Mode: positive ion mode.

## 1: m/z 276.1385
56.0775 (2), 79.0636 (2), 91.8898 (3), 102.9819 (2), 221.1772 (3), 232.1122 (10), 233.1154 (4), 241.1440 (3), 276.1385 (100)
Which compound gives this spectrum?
Best ion formula, uncertain: C19H18NO+. This scan alone may not settle the call. RT = 192 s

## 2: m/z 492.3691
91.8897 (4), 100.0758 (5, C5H10NO+), 128.0710 (15, C6H10NO2+), 299.2376 (5, C21H31O+ (C8H19NO4 lost)), 367.1628 (4), 396.3274 (4), 474.3581 (100, C29H48NO4+ (H2O lost)), 475.3614 (30), 476.3669 (3)
Best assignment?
Likely formula C29H49NO5 ([M+H]+, ion C29H50NO5+). Class: Steroids and steroid derivatives. RT = 195 s

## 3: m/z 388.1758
70.0657 (10, C4H8N+), 89.0598 (18), 91.8883 (11), 91.8909 (9), 113.0712 (12), 133.0652 (100, C9H9O+), 133.0862 (10), 148.0508 (7), 176.0822 (55), 177.0549 (26, C10H9O3+), 205.0498 (37, C11H9O4+ (C10H17NO2 lost)), 205.1084 (9, C9H17O5+ (C12H9NO lost)), 205.1730 (8), 215.0693 (9), 220.8946 (8), 238.1073 (19, C12H16NO4+ (C9H10O2 lost)), 250.1078 (28, C13H16NO4+ (C8H10O2 lost)), 278.2133 (8), 323.2737 (11), 367.7079 (8), 370.1649 (26, C21H24NO5+ (H2O lost)), 388.1760 (13, precursor)
What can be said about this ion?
Likely formula C21H25NO6 ([M+H]+, ion C21H26NO6+). RT = 196 s

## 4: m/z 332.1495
107.0494 (13, C7H7O+), 123.0444 (13, C7H7O2+), 133.0652 (100, C9H9O+ (C9H13NO4 lost)), 134.0685 (6), 145.0652 (5, C10H9O+ (C8H13NO4 lost)), 149.0600 (14, C9H9O2+ (C9H13NO3 lost)), 165.0551 (10, C9H9O3+ (C9H13NO2 lost)), 209.1054 (4), 255.1129 (3), 261.0906 (4), 279.1022 (14, C18H15O3+ (2 H2O + NH3 lost)), 280.1048 (4), 297.1124 (36, C18H17O4+ (H2O + NH3 lost)), 298.1160 (6), 315.1227 (26, C18H19O5+ (NH3 lost)), 316.1268 (6)
Which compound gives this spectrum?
Likely formula C18H18O5 ([M+NH4]+, ion C18H22NO5+). RT = 199 s.
Structure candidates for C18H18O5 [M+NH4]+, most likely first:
- 5-Hydroxyenterolactone, O=C1OCC(Cc2cccc(O)c2)C1Cc1cc(O)cc(O)c1: 16%
- 4-Hydroxyenterolactone, O=C1OCC(Cc2cccc(O)c2)C1Cc1ccc(O)c(O)c1: 9%
- 2-Hydroxyenterolactone, O=C1OCC(Cc2cccc(O)c2)C1Cc1cccc(O)c1O: 4%
- something else: 71%

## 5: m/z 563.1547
50.0790 (6), 76.0101 (6), 87.0717 (7), 91.8899 (14), 128.9978 (8), 133.0652 (100, C9H9O+), 139.0391 (11, C7H7O3+), 142.9368 (7), 153.0189 (8, C7H5O4+), 180.1029 (18), 221.8820 (7), 247.0614 (11, C13H11O5+), 253.7871 (8), 282.0865 (9), 287.0554 (12, C15H11O6+), 299.0562 (13, C16H11O6+), 299.1754 (12), 314.9319 (8), 330.8735 (10), 402.0096 (9)
What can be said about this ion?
Likely formula C30H26O11 ([M+H]+, ion C30H27O11+). This scan alone may not settle the call. RT = 200 s

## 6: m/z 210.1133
80.9482 (7), 81.0703 (6, C6H9+ (C5H7NO3 lost)), 87.0444 (14, C4H7O2+ (C7H9NO lost)), 91.0542 (5, C7H7+ (C4H9NO3 lost)), 95.0857 (5, C7H11+ (C4H5NO3 lost)), 105.0701 (6, C8H9+ (C3H7NO3 lost)), 120.0812 (7, C8H10N+ (C3H6O3 lost)), 139.1236 (14), 146.0306 (13), 149.0605 (7, C9H9O2+ (C2H7NO lost)), 150.0916 (57, C9H12NO+ (C2H4O2 lost)), 151.0950 (6), 152.0714 (5, C8H10NO2+ (C3H6O lost)), 164.1073 (100, C10H14NO+ (CH2O2 lost)), 165.1109 (14), 165.1276 (6), 167.1545 (8), 168.0769 (6), 175.0970 (6), 182.1187 (9, C10H16NO2+ (CO lost)), 192.1026 (13, C11H14NO2+ (H2O lost)), 210.1128 (46, precursor)
What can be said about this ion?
Likely formula C11H15NO3 ([M+H]+, ion C11H16NO3+). RT = 200 s

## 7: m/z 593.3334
271.1442 (3), 285.1599 (7, C17H21N2O2+), 343.1655 (41, C19H23N2O4+), 344.1728 (100, C19H24N2O4+•), 345.1776 (23), 468.2494 (5, C26H34N3O5+ (C7H11NO lost)), 469.2554 (4), 470.2642 (3), 593.3335 (5, precursor)
What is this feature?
Likely formula C33H44N4O6 ([M+H]+, ion C33H45N4O6+). RT = 202 s.
Structure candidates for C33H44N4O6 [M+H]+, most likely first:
- CCC1=C(C)C(Cc2[nH]c(C=C3N=C(CC4NC(=O)C(C)C4CC)C(C)=C3CCC(=O)O)c(CCC(=O)O)c2C)NC1=O (in silico): 16%
- something else: 84%

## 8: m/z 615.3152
146.0581 (12, C7H9NNaO+), 148.0736 (34, C7H11NNaO+), 189.0765 (11), 190.0844 (40, C9H13NNaO2+), 202.0845 (100, C10H13NNaO2+), 203.0881 (11), 279.1473 (7, C16H20N2NaO+), 281.1626 (12, C16H22N2NaO+), 307.1414 (6), 313.1524 (22, C16H22N2NaO3+), 315.1682 (17, C16H24N2NaO3+), 321.1570 (7), 322.1640 (8), 325.1522 (18), 327.1682 (8, C17H24N2NaO3+), 365.1473 (16), 366.1544 (25, C16H22N4O6+•), 367.1593 (8), 490.2328 (11, C26H33N3NaO5+ (C7H11NO lost)), 491.2390 (9), 492.2462 (10), 615.3159 (14, precursor)
Best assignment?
Tentatively Urobilinogen, CCC1=C(C)C(Cc2[nH]c(Cc3[nH]c(CC4NC(=O)C(C)=C4CC)c(C)c3CCC(=O)O)c(CCC(=O)O)c2C)NC1=O (C33H44N4O6, [M+Na]+). RT = 202 s.
Structure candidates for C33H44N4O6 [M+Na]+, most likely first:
- Urobilinogen, CCC1=C(C)C(Cc2[nH]c(Cc3[nH]c(CC4NC(=O)C(C)=C4CC)c(C)c3CCC(=O)O)c(CCC(=O)O)c2C)NC1=O: 64%
- CCC1=C(C)C(Cc2[nH]c(Cc3[nH]c(CC4NC(=O)C(CC)=C4C)c(C)c3CCC(=O)O)c(CCC(=O)O)c2C)NC1=O: 4%
- something else: 32%

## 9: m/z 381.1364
55.9611 (3), 62.8843 (3), 74.9657 (2), 80.9481 (4), 90.9768 (5), 91.8901 (5), 143.1346 (3), 180.1021 (7, C10H14NO2+), 190.0434 (3), 195.0393 (4), 269.2326 (4), 278.0733 (5, C18H13ClN+ (C4H9NO2 lost)), 280.0894 (4, C18H15ClN+ (C4H7NO2 lost)), 292.0892 (53, C19H15ClN+ (C3H7NO2 lost)), 293.0927 (12), 294.0863 (8), 335.0949 (9, C20H16ClN2O+ (C2H6O lost)), 353.1072 (4), 381.1367 (100, precursor)
What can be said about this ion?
Best ion formula, uncertain: C22H22ClN2O2+. RT = 205 s.
Structure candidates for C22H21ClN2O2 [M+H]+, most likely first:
- CCOC(=O)N1CCC(=C2c3ccc(Cl)cc3C=Cc3cccnc32)CC1: 44%
- something else: 56%

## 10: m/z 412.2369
67.0547 (20, C5H7+), 81.0701 (46, C6H9+), 83.0857 (14, C6H11+), 95.0856 (22, C7H11+), 97.1013 (42, C7H13+), 107.0856 (15, C8H11+), 109.1013 (14, C8H13+), 123.1172 (14, C9H15+), 125.0963 (64, C8H13O+), 135.1171 (15, C10H15+), 137.1331 (12, C10H17+), 149.1329 (11, C11H17+), 171.1018 (32, C9H15O3+), 173.1334 (13, C13H17+), 189.1125 (82, C9H17O4+), 195.0401 (15), 277.2166 (100), 278.2200 (27), 279.2321 (65), 280.2354 (19), 295.2265 (18), 296.2306 (12)
Identity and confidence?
Best ion formula, uncertain: C18H38NO7S+. RT = 205 s

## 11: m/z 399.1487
53.0202 (7), 57.0704 (11, C4H9+), 59.0498 (9, C3H7O+), 71.0859 (22, C5H11+), 101.0599 (17, C5H9O2+), 111.0443 (26, C6H7O2+), 114.0343 (7), 129.0549 (22, C6H9O3+), 147.0657 (26), 179.8292 (8), 276.1232 (18), 282.1044 (9, C18H17ClN+ (C4H7NO3 lost)), 292.0887 (9, C19H15ClN+ (C3H9NO3 lost)), 309.1733 (8), 310.0825 (14), 310.0993 (100, C19H17ClNO+ (C3H7NO2 lost)), 311.1021 (11), 312.0959 (12), 313.0137 (7), 353.1046 (9), 381.1367 (20, C22H22ClN2O2+ (H2O lost)), 399.1468 (22, precursor)
Best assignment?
Best ion formula, uncertain: C22H24ClN2O3+. This scan alone may not settle the call. RT = 208 s

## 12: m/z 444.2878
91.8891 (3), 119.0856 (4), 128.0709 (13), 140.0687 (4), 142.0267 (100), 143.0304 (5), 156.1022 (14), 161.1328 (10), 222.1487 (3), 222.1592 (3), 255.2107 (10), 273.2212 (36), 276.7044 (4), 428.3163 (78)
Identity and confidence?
Low-mass fragments fit 161.1328 C12H17+, 156.1022 C8H14NO2+, 128.0709 C6H10NO2+. RT = 211 s

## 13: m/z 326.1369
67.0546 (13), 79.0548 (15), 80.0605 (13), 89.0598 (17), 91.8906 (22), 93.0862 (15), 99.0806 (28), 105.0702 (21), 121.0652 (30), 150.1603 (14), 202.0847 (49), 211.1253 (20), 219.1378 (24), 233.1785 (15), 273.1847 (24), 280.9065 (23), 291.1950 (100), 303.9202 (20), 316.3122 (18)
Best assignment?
Best ion formula, uncertain: C17H21NNaO4+. This ion alone may not settle the call. Some main peaks are unassigned, so the spectrum may be mixed. RT = 212 s

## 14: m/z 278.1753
86.0966 (100, C5H12N+ (*N1CCCCC1)), 87.0999 (6), 112.0759 (7, C6H10NO+ (*C(=O)N1CCCCC1)), 149.0600 (5, C9H9O2+ (C7H15NO lost)), 168.1385 (7, C10H18NO+ (*CCCCC(=O)N1CCCCC1)), 193.0865 (4, C11H13O3+ (*C(=O)CCCCc1ccc(O)c(O)c1)), 278.1753 (69, precursor)
Identity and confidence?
[M+H]+ of C16H23NO3, probably O=C(CCCCc1ccc(O)c(O)c1)N1CCCCC1. RT = 218 s.
Structure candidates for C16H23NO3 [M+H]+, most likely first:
- O=C(CCCCc1ccc(O)c(O)c1)N1CCCCC1: 80%
- something else: 20%

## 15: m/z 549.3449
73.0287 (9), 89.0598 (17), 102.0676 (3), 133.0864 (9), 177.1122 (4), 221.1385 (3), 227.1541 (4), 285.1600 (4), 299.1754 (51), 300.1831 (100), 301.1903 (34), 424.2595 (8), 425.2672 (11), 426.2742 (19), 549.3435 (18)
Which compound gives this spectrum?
Low-mass fragments fit 133.0864 C6H13O3+, 89.0598 C4H9O2+, 73.0287 C3H5O2+. RT = 223 s

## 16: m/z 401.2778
55.0549 (1, C4H7+), 58.0781 (1), 90.9767 (1), 111.0444 (1, C6H7O2+), 128.9539 (1), 129.0554 (1, C6H9O3+), 147.0657 (1), 161.0966 (1, C11H13O+), 183.0780 (1, C11H12NaO+), 193.0960 (1, C8H14N2NaO2+), 201.1131 (1, C11H16NNaO+•), 221.7970 (1), 383.1369 (1), 383.2670 (2, C22H36N2NaO2+ (H2O lost)), 401.2778 (100, precursor)
What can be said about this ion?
Best ion formula, uncertain: C22H38N2NaO3+. This scan alone may not settle the call. RT = 233 s.
Structure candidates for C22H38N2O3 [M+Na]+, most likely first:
- CC(=O)NC1CCC2(C)CCC(C(C)C(=O)NC3CCCC3)C(O)C2C1C: 11%
- CC(C)NC(=O)C(C)C1CCC2(C)CCC(NC(=O)C3CC3)C(C)C2C1O: 5%
- CC(=O)NC1CCC2(C)CCC(C(C)C(=O)N3CCCCC3)C(O)C2C1C: 4%
- something else: 80%

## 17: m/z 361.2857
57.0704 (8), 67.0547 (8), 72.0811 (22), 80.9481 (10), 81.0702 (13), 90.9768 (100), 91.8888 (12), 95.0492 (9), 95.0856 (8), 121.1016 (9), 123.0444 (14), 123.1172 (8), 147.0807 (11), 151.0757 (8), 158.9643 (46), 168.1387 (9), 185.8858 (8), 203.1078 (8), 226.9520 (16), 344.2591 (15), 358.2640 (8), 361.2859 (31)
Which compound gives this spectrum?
Ion formula C22H37N2O2+; adduct and structure open. This scan alone may not settle the call. Some main peaks are unassigned, so the spectrum may be mixed. RT = 236 s

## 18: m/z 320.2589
69.0701 (2, C5H9+), 73.9787 (2), 80.0497 (19, C5H6N+), 83.0858 (2, C6H11+), 101.9274 (1), 107.8547 (1), 119.0857 (2, C9H11+), 133.0735 (1), 140.9998 (1), 151.9857 (1), 159.0443 (2), 163.0514 (1), 187.0393 (3), 188.0477 (3), 224.9129 (1), 230.1815 (1), 235.0077 (1), 235.0426 (5), 320.2586 (100, precursor)
What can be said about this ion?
Likely formula C20H34NO2 ([M]+, ion C20H34NO2+). RT = 239 s.
Structure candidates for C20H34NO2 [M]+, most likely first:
- 15-pyridin-1-ium-1-ylpentadecanoic acid, O=C(O)CCCCCCCCCCCCCC[n+]1ccccc1: 52%
- something else: 48%

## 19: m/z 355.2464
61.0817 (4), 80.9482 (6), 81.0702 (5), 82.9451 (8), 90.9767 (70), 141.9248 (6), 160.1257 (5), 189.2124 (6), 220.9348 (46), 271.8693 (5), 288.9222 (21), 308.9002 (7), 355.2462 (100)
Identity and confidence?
Ion formula C18H36NaO5+; adduct and structure open. This ion alone may not settle the call. Some main peaks are unassigned, so the spectrum may be mixed. RT = 241 s

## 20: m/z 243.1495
81.0701 (3, C6H9+ (C9H10N2O lost)), 83.0858 (1, C6H11+ (C9H8N2O lost)), 90.9767 (1), 95.0855 (1, C7H11+ (C8H8N2O lost)), 97.1013 (1, C7H13+ (C8H6N2O lost)), 100.1122 (1, C6H14N+ (C9H5NO lost)), 107.0855 (1, C8H11+ (C7H8N2O lost)), 107.9670 (2), 121.1014 (1, C9H13+ (C6H6N2O lost)), 132.0813 (1, C9H10N+ (C6H9NO lost)), 159.0919 (7, C10H11N2+ (C5H8O lost)), 163.1483 (2), 169.0865 (1), 180.1751 (3), 187.0869 (2, C11H11N2O+ (C4H8 lost)), 208.1699 (2), 214.1104 (19, C13H14N2O+•), 215.1140 (3), 226.1804 (14), 227.0238 (1), 228.1259 (2, C14H16N2O+•), 243.1493 (100, precursor)
Best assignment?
Likely formula C15H18N2O ([M+H]+, ion C15H19N2O+). RT = 248 s

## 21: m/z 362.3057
58.0656 (21, C3H8N+), 80.9481 (2), 90.9767 (11), 91.0543 (51, C7H7+), 92.0575 (3), 119.0858 (13, C9H11+), 158.9642 (6), 226.9513 (2), 242.2122 (2), 270.2429 (25, C16H32NO2+ (C7H8 lost)), 271.2463 (5), 362.3055 (100, precursor)
Best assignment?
[M]+ of C23H40NO2; probably C[N+](C)(CCCCCCCCCCCCCC(=O)O)Cc1ccccc1 or a near isomer. RT = 252 s.
Structure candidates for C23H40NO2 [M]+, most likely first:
- C[N+](C)(CCCCCCCCCCCCCC(=O)O)Cc1ccccc1: 71%
- something else: 29%

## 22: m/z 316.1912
52.9357 (6), 67.0252 (7), 72.0812 (15, C4H10N+), 95.0856 (13, C7H11+), 98.0602 (15, C5H8NO+), 109.1014 (11, C8H13+), 123.0444 (12, C7H7O2+ (C12H19NO lost)), 145.1014 (18, C11H13+ (C8H13NO3 lost)), 207.8684 (8), 222.9313 (7), 227.1072 (23, C15H15O2+ (C4H11NO lost)), 255.7292 (7), 256.2638 (52), 262.8563 (10), 281.1534 (10, C19H21O2+ (H2O + NH3 lost)), 316.1911 (100, precursor)
Identity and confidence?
Likely formula C19H25NO3 ([M+H]+, ion C19H26NO3+). This scan alone may not settle the call. RT = 252 s

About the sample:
Source: Homo sapiens
Mass spectrometer: Q Exactive
Preparation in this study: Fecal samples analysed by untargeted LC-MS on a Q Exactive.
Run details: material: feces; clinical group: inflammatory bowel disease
Data set: IBD Stool Samples Metabolomics
